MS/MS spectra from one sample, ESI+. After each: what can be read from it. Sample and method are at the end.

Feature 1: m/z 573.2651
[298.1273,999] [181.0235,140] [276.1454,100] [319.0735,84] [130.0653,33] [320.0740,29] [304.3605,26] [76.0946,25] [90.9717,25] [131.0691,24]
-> Formula candidates: C26H41N2O12+ (score 0.14, explains 80%). Retention time: 4.2 min.

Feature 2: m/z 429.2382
[185.1324,999] [C14H17+] [348.1956,966] [C23H26NO2+ (loss of CH7NO3)] [334.1797,509] [C22H24NO2+ (loss of C2H9NO3)] [376.1905,437] [C24H26NO3+ (loss of 2 H2O + NH3)] [358.1800,356] [C24H24NO2+ (loss of H9NO3)] [319.0738,327] [171.1168,276] [C13H15+] [366.2065,259] [C23H28NO3+ (loss of CH5NO2)] [176.0704,241] [C10H10NO2+] [315.1742,204] [C23H23O+]
-> Likely formula C24H29NO5 ([M+NH4]+, ion C24H33N2O5+). Retention time: 4.2 min.
Ranked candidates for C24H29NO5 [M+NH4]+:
CC12CC(O)C3C(C4CC5(C#N)C(C(=O)CCC35C)C4=O)C1CCC21CCC(=O)O1 0.44
CC12CC(O)C3C(CC4C(=O)C5C(=O)CCC3(C)C45C#N)C1CCC21CCC(=O)O1 0.23
something else 0.33

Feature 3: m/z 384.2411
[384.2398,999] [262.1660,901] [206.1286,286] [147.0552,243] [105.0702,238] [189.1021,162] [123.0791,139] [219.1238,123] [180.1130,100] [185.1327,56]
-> Low-mass fragments fit 105.0702 C8H9+. Retention time: 4.3 min.

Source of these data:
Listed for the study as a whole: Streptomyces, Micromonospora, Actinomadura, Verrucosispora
Mass spectrometer: Q Exactive
Study design: Marine actinomycete strains isolated from sediments were cultured under identical conditions and their ethyl acetate crude extracts profiled by untargeted LC-MS/MS. The study compares metabolite profiles across strains and genera to assess the influence of taxonomy.
Run details: method: Q Exactive, C18, positive mode; material: bacterial culture crude extract; strain: PTE-029; time: 7 days; extract: ethyl acetate; medium: medium A1
Study: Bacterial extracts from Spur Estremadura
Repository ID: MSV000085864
